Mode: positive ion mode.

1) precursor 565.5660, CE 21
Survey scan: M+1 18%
161.8768/1, 232.0382/1, 281.2951/15 "C18H37N2+", 282.2791/23 "C18H36NO+", 299.3059/20 "C18H39N2O+", 309.3262/12 "C20H41N2+", 310.3105/23 "C20H40NO+", 327.3371/17 "C20H43N2O+", 333.2526/1, 565.5662/100 "C36H73N2O2+ precursor"
Result: Likely N-[2-(hexadecanoylamino)ethyl]octadecanamide, CCCCCCCCCCCCCCCCCC(=O)NCCNC(=O)CCCCCCCCCCCCCCC or a close isomer (C36H72N2O2, [M+H]+). Retention time: 560 s.
Chance of each structure for C36H72N2O2 [M+H]+: N-[2-(hexadecanoylamino)ethyl]octadecanamide, CCCCCCCCCCCCCCCCCC(=O)NCCNC(=O)CCCCCCCCCCCCCCC, p=0.73; other, p=0.27

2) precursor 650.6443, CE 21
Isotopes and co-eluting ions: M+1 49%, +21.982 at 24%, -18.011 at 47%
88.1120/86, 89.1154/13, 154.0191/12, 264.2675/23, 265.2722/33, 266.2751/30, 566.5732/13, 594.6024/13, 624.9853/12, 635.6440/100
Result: Tentative composition C42H84NO3+. Some main peaks are unassigned, so the spectrum may be mixed. Retention time: 560 s.

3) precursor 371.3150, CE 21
71.0856/20 "C5H11+", 101.0599/17 "C5H9O2+", 111.0438/25 "C6H7O2+", 129.0544/100 "C6H9O3+", 133.0863/12, 147.0652/38 "C6H11O4+", 259.1898/20 "C14H27O4+ (*OC(=O)CCCCC(=O)OCC(CC)CCCC)", 285.0103/23, 355.0701/38, 371.3137/21 "C22H43O4+ precursor"
Result: [M+H]+ of C22H42O4, probably Di(2-ethylhexyl) adipate, CCCCC(CC)COC(=O)CCCCC(=O)OCC(CC)CCCC. Retention time: 560 s.
Chance of each structure for C22H42O4 [M+H]+: Di(2-ethylhexyl) adipate, CCCCC(CC)COC(=O)CCCCC(=O)OCC(CC)CCCC, p=0.86; Dioctyl adipate, CCCCCCCCOC(=O)CCCCC(=O)OCCCCCCCC, p=0.03; other, p=0.11

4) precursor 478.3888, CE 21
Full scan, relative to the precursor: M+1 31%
71.0856/6 "C5H11+", 88.1121/100 "C5H14N+", 308.8730/2, 391.2832/4, 478.3886/7 "C29H52NO4+ precursor"
Result: Tentative composition C29H52NO4+. Retention time: 560 s.

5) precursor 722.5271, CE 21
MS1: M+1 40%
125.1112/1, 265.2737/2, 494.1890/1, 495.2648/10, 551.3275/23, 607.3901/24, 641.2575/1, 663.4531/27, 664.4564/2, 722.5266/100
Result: Losses from the precursor: C3H9N to 663.4531. Retention time: 561 s.

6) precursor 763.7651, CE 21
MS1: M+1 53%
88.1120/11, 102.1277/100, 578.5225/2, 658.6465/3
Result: Unassigned. Retention time: 561 s.

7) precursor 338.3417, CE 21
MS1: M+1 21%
55.0544/1 "C4H7+", 95.0855/1 "C7H11+", 97.1010/1 "C7H13+", 111.1167/1 "C8H15+", 256.2635/8 "C16H34NO+", 321.3148/1 "C22H41O+", 338.3417/100 "C22H44NO+ precursor"
Result: C22H44NO+; most likely C22H43NO as [M+H]+. No structure assigned. Retention time: 561 s.
Chance of each structure for C22H43NO [M+H]+: N-cyclohexylhexadecanamide, CCCCCCCCCCCCCCCC(=O)NC1CCCCC1, p=0.11; other, p=0.89

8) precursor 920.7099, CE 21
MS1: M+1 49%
184.0732/100 "C5H15NO4P+", 920.7103/81 "C54H99NO8P+ precursor"
Result: C54H99NO8P+; most likely C54H98NO8P as [M+H]+. No structure assigned. Retention time: 562 s.

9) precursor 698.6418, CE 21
74.0964/67 "C4H12N+", 221.0845/2, 698.6418/100 "C44H85NNaO3+ precursor"
Result: Tentatively the lipid Cer 44:2;O2 (C44H85NO3, [M+Na]+). Another ion of the same compound would help confirm this. The spectrum may be mixed. Retention time: 562 s.

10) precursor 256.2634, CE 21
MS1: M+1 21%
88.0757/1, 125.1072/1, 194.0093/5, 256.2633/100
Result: Ion formula C16H34NO+; adduct and structure open. May be an in-source fragment. Retention time: 562 s.

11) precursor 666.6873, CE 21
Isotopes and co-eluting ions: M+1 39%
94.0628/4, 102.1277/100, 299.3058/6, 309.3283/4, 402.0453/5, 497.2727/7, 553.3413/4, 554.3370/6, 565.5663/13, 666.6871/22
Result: Formula candidates: C42H88N3O2+ 0.13. Retention time: 563 s.

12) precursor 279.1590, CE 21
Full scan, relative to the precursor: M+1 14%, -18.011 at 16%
57.0699/6 "C4H9+", 71.0855/7 "C5H11+", 149.0233/100 "C8H5O3+", 167.0339/38 "C8H7O4+", 279.1583/6 "C16H23O4+ precursor"
Result: [M+H]+ of C16H22O4; best candidate, uncertain: MEHP, CCCCC(CC)COC(=O)c1ccccc1C(=O)O. Retention time: 563 s.
Chance of each structure for C16H22O4 [M+H]+: MEHP, CCCCC(CC)COC(=O)c1ccccc1C(=O)O, p=0.67; Octyl hydrogen phthalate, CCCCCCCCOC(=O)c1ccccc1C(=O)O, p=0.04; other, p=0.29

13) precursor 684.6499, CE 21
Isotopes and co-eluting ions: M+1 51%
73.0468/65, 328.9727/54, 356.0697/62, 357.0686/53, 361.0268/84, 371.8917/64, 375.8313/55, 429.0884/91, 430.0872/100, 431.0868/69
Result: Tentative composition C42H86NO5+. A better scan would help confirm this. Some main peaks are unassigned, so the spectrum may be mixed. Retention time: 563 s.

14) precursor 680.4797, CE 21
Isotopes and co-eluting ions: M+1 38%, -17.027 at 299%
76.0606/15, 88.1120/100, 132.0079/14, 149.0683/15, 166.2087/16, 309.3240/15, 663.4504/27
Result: Tentative composition C42H67NO4P+. A better scan would help confirm this. Retention time: 564 s.

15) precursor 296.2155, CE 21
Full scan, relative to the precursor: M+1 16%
125.1073/21 "C7H13N2+", 207.1855/44 "C13H23N2+", 239.1579/1, 296.2155/100 "C16H30N3S+ precursor"
Result: Tentative composition C16H30N3S+. Retention time: 564 s.

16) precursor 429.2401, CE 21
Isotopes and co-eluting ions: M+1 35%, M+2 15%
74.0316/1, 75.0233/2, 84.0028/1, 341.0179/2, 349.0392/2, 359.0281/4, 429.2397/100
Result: Reads as siloxane background ion. A better scan would help confirm this. Retention time: 564 s.

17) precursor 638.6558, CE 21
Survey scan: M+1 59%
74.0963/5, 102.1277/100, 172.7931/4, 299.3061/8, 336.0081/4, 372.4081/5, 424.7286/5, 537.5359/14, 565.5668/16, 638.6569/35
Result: Formula candidates: C40H84N3O2+ 0.48. Retention time: 565 s.

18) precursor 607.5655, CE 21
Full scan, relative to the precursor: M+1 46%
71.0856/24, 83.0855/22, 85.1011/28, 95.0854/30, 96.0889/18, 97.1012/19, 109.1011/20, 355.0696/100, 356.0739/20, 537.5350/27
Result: Ion formula C39H75O4+; adduct and structure open. A better scan would help confirm this. Some main peaks are unassigned, so the spectrum may be mixed. Retention time: 565 s.

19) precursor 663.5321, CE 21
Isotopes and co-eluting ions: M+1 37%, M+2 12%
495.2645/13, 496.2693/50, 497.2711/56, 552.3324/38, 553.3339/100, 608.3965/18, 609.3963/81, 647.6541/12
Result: Ion formula C39H76KO5+; adduct and structure open. Another ion of the same compound would help confirm this. Some main peaks are unassigned, so the spectrum may be mixed. Retention time: 565 s.

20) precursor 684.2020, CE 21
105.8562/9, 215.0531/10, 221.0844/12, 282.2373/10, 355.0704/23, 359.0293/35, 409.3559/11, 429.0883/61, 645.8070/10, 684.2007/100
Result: Reads as siloxane background ion. A better scan would help confirm this. The spectrum may be mixed. Retention time: 567 s.

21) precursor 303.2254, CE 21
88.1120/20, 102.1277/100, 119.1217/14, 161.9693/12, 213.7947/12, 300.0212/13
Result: Not annotated. Retention time: 567 s.

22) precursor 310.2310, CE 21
125.1073/24 "C7H13N2+", 155.8491/2, 207.1855/41 "C13H23N2+", 310.2312/100 "C17H32N3S+ precursor"
Result: C17H32N3S+; most likely C17H31N3S as [M+H]+. No structure assigned. Retention time: 568 s.
Chance of each structure for C17H31N3S [M+H]+: N,N'-dicyclohexylthiomorpholine-4-carboximidamide, C1CCC(N=C(NC2CCCCC2)N2CCSCC2)CC1, p=0.14; other, p=0.86

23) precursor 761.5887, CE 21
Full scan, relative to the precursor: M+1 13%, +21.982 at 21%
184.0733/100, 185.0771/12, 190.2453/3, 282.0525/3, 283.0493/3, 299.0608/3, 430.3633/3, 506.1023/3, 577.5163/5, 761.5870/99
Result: [M+H]+ of PC 34:1, C42H82NO8P. The selected precursor is its M+1 isotope peak. Retention time: 568 s.

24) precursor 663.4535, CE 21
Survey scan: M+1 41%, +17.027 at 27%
439.2032/5 "C26H32O4P+", 495.2654/54 "C30H40O4P+", 496.2677/2, 551.3280/60 "C34H48O4P+", 552.3307/1, 607.3903/51 "C38H56O4P+", 608.3952/2, 663.4536/100 "C42H64O4P+ precursor"
Result: Likely Tris(2,4-di-tert-butylphenyl)phosphate, CC(C)(C)c1ccc(OP(=O)(Oc2ccc(C(C)(C)C)cc2C(C)(C)C)Oc2ccc(C(C)(C)C)cc2C(C)(C)C)c(C(C)(C)C)c1 or a close isomer (C42H63O4P, [M+H]+). Likely class: Organic phosphoric acids and derivatives. Retention time: 568 s.
Chance of each structure for C42H63O4P [M+H]+: Tris(2,4-di-tert-butylphenyl)phosphate, CC(C)(C)c1ccc(OP(=O)(Oc2ccc(C(C)(C)C)cc2C(C)(C)C)Oc2ccc(C(C)(C)C)cc2C(C)(C)C)c(C(C)(C)C)c1, p=0.40; tris(3,5-ditert-butylphenyl) phosphate, CC(C)(C)c1cc(OP(=O)(Oc2cc(C(C)(C)C)cc(C(C)(C)C)c2)Oc2cc(C(C)(C)C)cc(C(C)(C)C)c2)cc(C(C)(C)C)c1, p=0.04; other, p=0.56

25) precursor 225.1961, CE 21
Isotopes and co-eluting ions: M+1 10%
56.9498/1, 59.0439/1, 73.9652/1, 78.9964/1, 100.1120/7 "C6H14N+", 102.1277/5 "C6H16N+", 225.1961/100 "C13H25N2O+ precursor"
Result: [M+H]+ of C13H24N2O; best candidate, uncertain: Dicyclohexylurea, O=C(NC1CCCCC1)NC1CCCCC1. Retention time: 568 s.
Chance of each structure for C13H24N2O [M+H]+: Dicyclohexylurea, O=C(NC1CCCCC1)NC1CCCCC1, p=0.52; other, p=0.48

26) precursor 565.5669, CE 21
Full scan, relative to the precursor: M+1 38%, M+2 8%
75.8809/1, 105.0706/1 "C8H9+", 281.2954/12 "C18H37N2+", 282.2791/23 "C18H36NO+", 299.3057/18 "C18H39N2O+", 309.3265/14 "C20H41N2+", 310.3105/22 "C20H40NO+", 327.3371/23 "C20H43N2O+", 431.0045/1, 565.5662/100 "C36H73N2O2+ precursor"
Result: Likely N-[2-(hexadecanoylamino)ethyl]octadecanamide, CCCCCCCCCCCCCCCCCC(=O)NCCNC(=O)CCCCCCCCCCCCCCC or a close isomer (C36H72N2O2, [M+H]+). Retention time: 568 s.
Chance of each structure for C36H72N2O2 [M+H]+: N-[2-(hexadecanoylamino)ethyl]octadecanamide, CCCCCCCCCCCCCCCCCC(=O)NCCNC(=O)CCCCCCCCCCCCCCC, p=0.73; other, p=0.27

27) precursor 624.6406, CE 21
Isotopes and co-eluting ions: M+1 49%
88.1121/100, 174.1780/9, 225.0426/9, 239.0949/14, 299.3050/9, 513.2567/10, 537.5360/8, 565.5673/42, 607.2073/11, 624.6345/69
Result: Losses from the precursor: C3H9N to 565.5673. Retention time: 569 s.

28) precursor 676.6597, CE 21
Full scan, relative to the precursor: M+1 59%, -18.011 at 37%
175.1333/14 "C9H19O3+", 192.2430/14, 262.2532/75 "C18H32N+", 264.2694/24 "C18H34N+", 290.2843/23 "C20H36N+", 350.7503/14, 401.1579/13, 614.7390/13, 658.6479/94 "C44H84NO2+", 676.6581/100 "C44H86NO3+ precursor"
Result: C44H86NO3+; most likely C44H87NO4 as [M+H-H2O]+. No structure assigned. Retention time: 569 s.

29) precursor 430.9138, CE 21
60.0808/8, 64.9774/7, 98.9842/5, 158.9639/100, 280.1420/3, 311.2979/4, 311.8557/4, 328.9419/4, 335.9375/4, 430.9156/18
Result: Reads as inorganic or metal-containing ion. A better scan would help confirm this. The spectrum may be mixed. Retention time: 569 s.

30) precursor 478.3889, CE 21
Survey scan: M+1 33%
71.0856/3, 72.0258/2, 88.1121/100 "C5H14N+", 113.0005/2, 163.8441/2, 304.2124/2, 478.3903/10 "C29H52NO4+ precursor"
Result: Tentative composition C29H52NO4+. Retention time: 569 s.

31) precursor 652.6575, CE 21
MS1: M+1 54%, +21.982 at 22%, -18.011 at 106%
88.1121/32 "C5H14N+", 266.2838/7 "C18H36N+", 284.2945/17 "C18H38NO+", 302.3059/8 "C18H40NO2+", 368.3883/7 "C24H50NO+", 565.5648/4, 593.5967/4, 616.6398/5 "C42H82NO+", 634.6490/100 "C42H84NO2+", 652.6608/95 "C42H86NO3+ precursor"
Result: Probably Cer 42:0;O2, C42H85NO3, as [M+H]+. Retention time: 569 s.

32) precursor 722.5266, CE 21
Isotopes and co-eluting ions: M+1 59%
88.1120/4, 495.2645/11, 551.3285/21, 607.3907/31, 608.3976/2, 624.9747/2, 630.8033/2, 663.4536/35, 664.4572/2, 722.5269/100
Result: Losses from the precursor: C3H9N to 663.4536. Retention time: 569 s.

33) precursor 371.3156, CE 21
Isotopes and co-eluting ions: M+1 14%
54.9133/11, 73.0469/13, 89.0598/13, 111.0440/33 "C6H7O2+", 129.0545/100 "C6H9O3+", 147.0654/34 "C6H11O4+", 160.1300/11, 259.1900/23 "C14H27O4+ (*OC(=O)CCCCC(=O)OCC(CC)CCCC)", 355.0695/35, 371.3148/20 "C22H43O4+ precursor"
Result: [M+H]+ of C22H42O4, probably Di(2-ethylhexyl) adipate, CCCCC(CC)COC(=O)CCCCC(=O)OCC(CC)CCCC. Retention time: 569 s.
Chance of each structure for C22H42O4 [M+H]+: Di(2-ethylhexyl) adipate, CCCCC(CC)COC(=O)CCCCC(=O)OCC(CC)CCCC, p=0.87; Dioctyl adipate, CCCCCCCCOC(=O)CCCCC(=O)OCCCCCCCC, p=0.03; other, p=0.10

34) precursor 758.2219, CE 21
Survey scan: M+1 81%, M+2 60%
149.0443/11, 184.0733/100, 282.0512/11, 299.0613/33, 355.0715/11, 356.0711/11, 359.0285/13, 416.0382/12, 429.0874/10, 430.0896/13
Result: Reads as siloxane background ion. Retention time: 569 s.

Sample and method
Sample origin: Homo sapiens; human cytomegalovirus
Instrument: Thermo Orbitrap Exploris 240
Treatment: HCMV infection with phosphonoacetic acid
Method: positive mode, reversed phase C18
Time: 72 hours post infection
Material: cultured primary fibroblast cells
Dose: 100 ug/mL
Strain: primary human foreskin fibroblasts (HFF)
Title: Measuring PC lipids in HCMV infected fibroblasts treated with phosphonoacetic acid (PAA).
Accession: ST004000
